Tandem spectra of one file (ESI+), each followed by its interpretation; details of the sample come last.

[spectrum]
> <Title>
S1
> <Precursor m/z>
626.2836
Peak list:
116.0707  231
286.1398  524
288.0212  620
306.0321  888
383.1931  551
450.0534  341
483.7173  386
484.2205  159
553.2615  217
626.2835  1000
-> Low-mass fragments fit 116.0707 C5H10NO2+. Energy setting: 20.

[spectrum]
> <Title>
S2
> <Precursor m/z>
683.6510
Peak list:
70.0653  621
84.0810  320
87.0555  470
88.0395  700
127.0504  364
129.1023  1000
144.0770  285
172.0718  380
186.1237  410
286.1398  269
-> Low-mass fragments fit 172.0718 C6H10N3O3+, 144.0770 C5H10N3O2+, 129.1023 C6H13N2O+, 127.0504 C5H7N2O2+, 88.0395 C3H6NO2+, 87.0555 C3H7N2O+, 84.0810 C5H10N+, 70.0653 C4H8N+. Often a marker: 84.0810 (lysine or pipecolate immonium), 70.0653 (proline immonium); isomers are possible. Energy setting: 40.

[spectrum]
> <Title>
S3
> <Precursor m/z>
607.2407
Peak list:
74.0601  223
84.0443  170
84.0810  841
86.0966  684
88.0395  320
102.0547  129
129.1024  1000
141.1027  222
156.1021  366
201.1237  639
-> Low-mass fragments fit 156.1021 C8H14NO2+, 141.1027 C7H13N2O+, 129.1024 C6H13N2O+, 102.0547 C4H8NO2+, 88.0395 C3H6NO2+, 86.0966 C5H12N+, 84.0810 C5H10N+, 84.0443 C4H6NO+, 74.0601 C3H8NO+. Often a marker: 86.0966 (leucine or isoleucine immonium), 84.0810 (lysine or pipecolate immonium), 84.0443 (glutamate or glutamine fragment); isomers are possible. Energy setting: 50.

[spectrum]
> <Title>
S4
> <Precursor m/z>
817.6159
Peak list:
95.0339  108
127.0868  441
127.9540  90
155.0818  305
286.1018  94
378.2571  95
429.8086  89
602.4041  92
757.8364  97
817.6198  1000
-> Low-mass fragments fit 155.0818 C7H11N2O2+, 127.0868 C6H11N2O+. Energy setting: 20.

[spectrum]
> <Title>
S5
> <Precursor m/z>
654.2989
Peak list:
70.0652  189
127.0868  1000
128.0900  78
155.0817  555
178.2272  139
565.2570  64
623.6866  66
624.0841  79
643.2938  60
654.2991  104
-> Low-mass fragments fit 155.0817 C7H11N2O2+, 127.0868 C6H11N2O+, 70.0652 C4H8N+. Often a marker: 70.0652 (proline immonium); isomers are possible. Energy setting: 20.

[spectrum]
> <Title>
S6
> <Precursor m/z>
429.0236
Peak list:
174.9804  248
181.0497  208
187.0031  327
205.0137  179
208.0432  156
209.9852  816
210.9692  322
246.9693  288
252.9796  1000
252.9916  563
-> Likely inorganic or metal-containing ion. (p = 0.80). Energy setting: 40.

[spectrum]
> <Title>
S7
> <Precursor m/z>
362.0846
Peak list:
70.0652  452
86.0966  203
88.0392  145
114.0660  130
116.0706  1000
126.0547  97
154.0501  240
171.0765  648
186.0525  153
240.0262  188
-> Ion C15H17NNaO8+, likely [M+Na]+ of C15H17NO8; structure open. This ion alone may not settle the call. (p = 0.75). Energy setting: 40.
Peaks:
  m/z 240.0262 C11H7NNaO4+
  m/z 186.0525 C9H9NNaO2+
  m/z 154.0501 C7H8NO3+
  m/z 126.0547 C6H8NO2+
  m/z 116.0706 C5H10NO2+
  m/z 88.0392 C3H6NO2+
  m/z 86.0966 C5H12N+
  m/z 70.0652 C4H8N+

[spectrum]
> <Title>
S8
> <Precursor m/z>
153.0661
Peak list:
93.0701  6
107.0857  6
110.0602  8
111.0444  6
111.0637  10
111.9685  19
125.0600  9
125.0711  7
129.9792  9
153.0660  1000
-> Ion formula C7H9N2O2+; adduct and structure open. Energy setting: 15.

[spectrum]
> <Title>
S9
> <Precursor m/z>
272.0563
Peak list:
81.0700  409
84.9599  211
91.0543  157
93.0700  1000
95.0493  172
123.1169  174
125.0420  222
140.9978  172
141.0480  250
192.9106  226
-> Formula candidates: C15H14NS2+ 0.15. Low-mass fragments fit 91.0543 C7H7+. Often a marker: 91.0543 (benzyl or tropylium); isomers are possible. Energy setting: 40.

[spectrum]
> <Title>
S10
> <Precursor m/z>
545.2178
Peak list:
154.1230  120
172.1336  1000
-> Low-mass fragments fit 172.1336 C9H18NO2+, 154.1230 C9H16NO+. Energy setting: 30.

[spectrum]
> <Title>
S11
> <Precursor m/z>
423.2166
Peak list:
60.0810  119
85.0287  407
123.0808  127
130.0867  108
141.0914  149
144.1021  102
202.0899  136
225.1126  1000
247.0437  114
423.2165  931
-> Formula candidates: C18H35N2O7S+ 0.15. Low-mass fragments fit 144.1021 C7H14NO2+, 141.0914 C8H13O2+, 130.0867 C6H12NO2+, 123.0808 C8H11O+, 85.0287 C4H5O2+, 60.0810 C3H10N+. Often a marker: 85.0287 (the acylcarnitine marker); isomers are possible. Energy setting: 30.

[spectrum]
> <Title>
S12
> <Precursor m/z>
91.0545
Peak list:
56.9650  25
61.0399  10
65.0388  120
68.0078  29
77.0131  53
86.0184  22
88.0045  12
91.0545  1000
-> Best ion formula, uncertain: C7H7+. Possibly formed in the source. Energy setting: 20.

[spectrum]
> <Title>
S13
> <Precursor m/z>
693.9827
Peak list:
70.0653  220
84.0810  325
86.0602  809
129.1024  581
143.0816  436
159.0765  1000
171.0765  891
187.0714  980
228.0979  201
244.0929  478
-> Low-mass fragments fit 171.0765 C7H11N2O3+, 159.0765 C6H11N2O3+, 143.0816 C6H11N2O2+, 129.1024 C6H13N2O+, 86.0602 C4H8NO+, 84.0810 C5H10N+, 70.0653 C4H8N+. Often a marker: 84.0810 (lysine or pipecolate immonium), 70.0653 (proline immonium); isomers are possible. Energy setting: 50.

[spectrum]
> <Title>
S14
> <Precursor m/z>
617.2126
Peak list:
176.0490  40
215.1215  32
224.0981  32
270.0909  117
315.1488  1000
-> Formula candidates: C25H37N4O12S+ 0.17. Energy setting: 20.

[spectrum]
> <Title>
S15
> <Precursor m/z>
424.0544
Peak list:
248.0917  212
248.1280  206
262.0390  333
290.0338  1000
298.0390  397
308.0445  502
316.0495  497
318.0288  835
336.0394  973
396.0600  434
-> Formula candidates: C17H15ClN3O8+ 0.34; C14H18NO12S+ 0.23. Losses from the precursor: CO to 396.0600. Energy setting: 20.

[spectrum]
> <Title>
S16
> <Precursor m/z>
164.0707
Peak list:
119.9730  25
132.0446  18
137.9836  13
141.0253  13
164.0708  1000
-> Ion C9H10NO2+, likely [M+H]+ of C9H9NO2; structure open. Energy setting: 10.

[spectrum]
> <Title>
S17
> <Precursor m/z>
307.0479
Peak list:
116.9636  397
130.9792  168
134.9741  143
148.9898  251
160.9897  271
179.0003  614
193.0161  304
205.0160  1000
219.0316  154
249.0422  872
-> Formula candidates: C13H12N2O5P+ 0.31. Losses from the precursor: C6H10O4 to 160.9897. Energy setting: 40.

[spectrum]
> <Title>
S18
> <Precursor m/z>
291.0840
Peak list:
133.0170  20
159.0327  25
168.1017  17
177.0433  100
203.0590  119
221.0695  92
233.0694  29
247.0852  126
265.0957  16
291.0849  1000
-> Probably not a sample metabolite as such: calcium adduct ion, CaC7H20N2O6Na+. (p = 0.56). Energy setting: 20.

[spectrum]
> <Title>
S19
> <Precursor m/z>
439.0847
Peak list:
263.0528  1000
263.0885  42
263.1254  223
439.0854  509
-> Best ion formula, uncertain: C17H20NaO12+. (p = 0.64). Energy setting: 20.
Peaks:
  m/z 439.0854 C17H20NaO12+ precursor
  m/z 263.0885 C12H16NaO5+
  m/z 263.0528 C11H12NaO6+

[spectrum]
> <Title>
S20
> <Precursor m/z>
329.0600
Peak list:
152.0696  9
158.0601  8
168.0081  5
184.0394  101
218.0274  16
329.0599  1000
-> Formula candidates: C15H11FN4O2P+ 0.21. Energy setting: 10.

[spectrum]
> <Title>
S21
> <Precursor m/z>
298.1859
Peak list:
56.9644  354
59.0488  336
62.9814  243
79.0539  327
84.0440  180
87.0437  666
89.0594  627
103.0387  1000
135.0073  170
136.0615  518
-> Ion formula C12H28NO7+; adduct and structure open. A better scan would help confirm this. (p = 0.98). Energy setting: 50.
Peaks:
  m/z 103.0387 C4H7O3+
  m/z 89.0594 C4H9O2+
  m/z 87.0437 C4H7O2+
  m/z 79.0539 C6H7+
  m/z 59.0488 C3H7O+

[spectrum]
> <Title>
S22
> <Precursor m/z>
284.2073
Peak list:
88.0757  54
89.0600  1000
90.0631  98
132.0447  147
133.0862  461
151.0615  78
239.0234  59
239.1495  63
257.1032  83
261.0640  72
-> Best ion formula, uncertain: C12H30NO6+. This spectrum alone may not be enough to confirm it. (p = 0.62). Energy setting: 30.
Peaks:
  m/z 239.1495 C10H23O6+ (C2H7N lost)
  m/z 133.0862 C6H13O3+
  m/z 89.0600 C4H9O2+

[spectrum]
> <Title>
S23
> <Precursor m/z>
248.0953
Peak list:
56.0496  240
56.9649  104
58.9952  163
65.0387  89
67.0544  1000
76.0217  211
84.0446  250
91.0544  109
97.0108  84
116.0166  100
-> Ion C10H18NO4S+, likely [M+H]+ of C10H17NO4S; structure open. (p = 0.81). Energy setting: 60.
Peaks:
  m/z 116.0166 C4H6NOS+
  m/z 97.0108 C5H5S+
  m/z 91.0544 C7H7+
  m/z 84.0446 C4H6NO+
  m/z 76.0217 C2H6NS+
  m/z 67.0544 C5H7+
  m/z 65.0387 C5H5+
  m/z 58.9952 C2H3S+
  m/z 56.0496 C3H6N+

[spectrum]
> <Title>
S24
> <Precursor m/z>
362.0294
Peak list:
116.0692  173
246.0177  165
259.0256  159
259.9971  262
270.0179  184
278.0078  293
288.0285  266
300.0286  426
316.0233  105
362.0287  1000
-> Formula candidates: C11H12N3O9S+ 0.90. Top candidate: [M+H]+ of C11H11N3O9S. Under C11H12N3O9S+: assigned ions: 316.0233 C10H10N3O7S+, 300.0286 C10H10N3O6S+, 288.0285 C9H10N3O6S+, 278.0078 C7H8N3O7S+, 270.0179 C9H8N3O5S+, 259.9971 C7H6N3O6S+, 246.0177 C7H8N3O5S+. Losses from the precursor: CH2O2 to 316.0233, C2H2O3 to 288.0285. Energy setting: 10.

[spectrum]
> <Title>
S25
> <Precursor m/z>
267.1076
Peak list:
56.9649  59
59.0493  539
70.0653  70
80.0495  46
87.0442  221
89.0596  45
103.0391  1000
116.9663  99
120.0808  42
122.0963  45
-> Ion C10H19O8+, likely [M+H]+ of C10H18O8; structure open. (p = 0.72). Energy setting: 60.
Candidates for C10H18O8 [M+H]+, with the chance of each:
  COC(=O)OCCOCCOCCOC(=O)OC (0.11)
  something else (0.89)
Peaks:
  m/z 103.0391 C4H7O3+
  m/z 89.0596 C4H9O2+
  m/z 87.0442 C4H7O2+
  m/z 59.0493 C3H7O+

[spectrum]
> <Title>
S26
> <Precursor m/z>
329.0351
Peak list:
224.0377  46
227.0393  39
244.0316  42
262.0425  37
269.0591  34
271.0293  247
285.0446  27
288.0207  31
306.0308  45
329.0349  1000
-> Losses from the precursor: CO2 to 285.0446. Energy setting: 15.

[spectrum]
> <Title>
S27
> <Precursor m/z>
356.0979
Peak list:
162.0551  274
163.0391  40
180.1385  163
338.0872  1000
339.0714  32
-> Ion formula C15H18NO9+; adduct and structure open. Likely class: Organooxygen compounds. A better scan would help confirm this. (p = 0.95). Energy setting: 15.
Peaks:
  m/z 338.0872 C15H16NO8+ (H2O lost)
  m/z 162.0551 C9H8NO2+

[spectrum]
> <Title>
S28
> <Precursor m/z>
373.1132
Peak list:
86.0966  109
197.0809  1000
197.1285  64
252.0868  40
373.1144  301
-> Losses from the precursor: C6H8O6 to 197.0809. Low-mass fragments fit 86.0966 C5H12N+. Energy setting: 15.

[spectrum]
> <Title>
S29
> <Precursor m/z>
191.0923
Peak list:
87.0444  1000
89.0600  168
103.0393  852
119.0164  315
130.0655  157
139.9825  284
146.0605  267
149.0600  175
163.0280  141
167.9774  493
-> Best ion formula, uncertain: C8H15O5+. This spectrum alone may not be enough to confirm it. (p = 0.74). Energy setting: 20.
Peaks:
  m/z 103.0393 C4H7O3+ (C4H8O2 lost)
  m/z 89.0600 C4H9O2+
  m/z 87.0444 C4H7O2+

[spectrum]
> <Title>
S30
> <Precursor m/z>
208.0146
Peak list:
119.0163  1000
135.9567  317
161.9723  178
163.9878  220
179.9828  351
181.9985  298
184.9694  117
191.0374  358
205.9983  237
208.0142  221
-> Likely inorganic or metal-containing ion. (p = 0.80). Energy setting: 20.

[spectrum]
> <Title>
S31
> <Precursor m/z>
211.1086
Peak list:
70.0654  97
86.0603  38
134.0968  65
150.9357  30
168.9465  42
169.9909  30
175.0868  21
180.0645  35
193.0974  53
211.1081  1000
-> Best ion formula, uncertain: C10H15N2O3+. A better scan would help confirm this. (p = 0.81). Energy setting: 20.
Candidates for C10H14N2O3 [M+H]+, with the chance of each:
  Cyclic-Pro-hyp, O=C1C2CC(O)CN2C(=O)C2CCCN12 (0.11)
  Pelopurin A, O=C1C2CCCN2C(=O)C2(O)CCCN12 (0.05)
  something else (0.84)
Peaks:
  m/z 211.1081 C10H15N2O3+ precursor
  m/z 193.0974 C10H13N2O2+ (H2O lost)
  m/z 175.0868 C10H11N2O+ (2 H2O lost)
  m/z 134.0968 C9H12N+ (CH3NO3 lost)
  m/z 86.0603 C4H8NO+
  m/z 70.0654 C4H8N+

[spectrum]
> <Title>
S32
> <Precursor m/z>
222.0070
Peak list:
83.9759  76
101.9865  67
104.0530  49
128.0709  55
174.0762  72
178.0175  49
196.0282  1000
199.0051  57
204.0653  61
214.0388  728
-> Unassigned. Energy setting: 20.

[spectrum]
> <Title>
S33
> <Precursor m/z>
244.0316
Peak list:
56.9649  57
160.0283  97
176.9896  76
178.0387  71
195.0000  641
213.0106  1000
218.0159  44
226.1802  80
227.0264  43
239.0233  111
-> Likely metal adduct ion. (p = 0.59). Energy setting: 20.

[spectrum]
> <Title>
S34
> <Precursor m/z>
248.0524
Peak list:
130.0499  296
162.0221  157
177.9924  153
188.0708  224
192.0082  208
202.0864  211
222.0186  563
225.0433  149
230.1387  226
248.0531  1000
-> Low-mass fragments fit 130.0499 C5H8NO3+. Energy setting: 20.

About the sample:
Species named by the depositors: Homo sapiens
Project: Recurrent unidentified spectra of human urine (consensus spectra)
